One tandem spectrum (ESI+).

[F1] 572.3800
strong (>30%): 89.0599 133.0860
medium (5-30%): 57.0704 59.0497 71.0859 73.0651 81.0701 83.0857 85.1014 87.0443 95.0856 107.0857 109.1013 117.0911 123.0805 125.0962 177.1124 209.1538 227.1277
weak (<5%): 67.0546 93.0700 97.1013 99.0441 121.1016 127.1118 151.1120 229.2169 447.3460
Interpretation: Ion formula probably C30H54NO9+. This scan alone may not settle the call. Estimated probability 0.70. tR 5.1 min.
Peaks:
57.0704 C4H9+
59.0497 C3H7O+
71.0859 C5H11+
73.0651 C4H9O+
81.0701 C6H9+
83.0857 C6H11+
85.1014 C6H13+
87.0443 C4H7O2+
89.0599 C4H9O2+
93.0700 C7H9+
95.0856 C7H11+
97.1013 C7H13+
107.0857 C8H11+
109.1013 C8H13+
117.0911 C6H13O2+
127.1118 C8H15O+
151.1120 C10H15O+
177.1124 C8H17O4+
209.1538 C13H21O2+
227.1277 C12H19O4+
229.2169 C14H29O2+
447.3460 C28H47O4+

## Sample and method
Sample origin: Homo sapiens
Acquired on: Q Exactive
Method: C18 positive ESI, Q Exactive
Clinical group: healthy
Extract: ethanol-water (9:1)
Material: arm skin
Dataset: Amerindians UrbanizationGradient
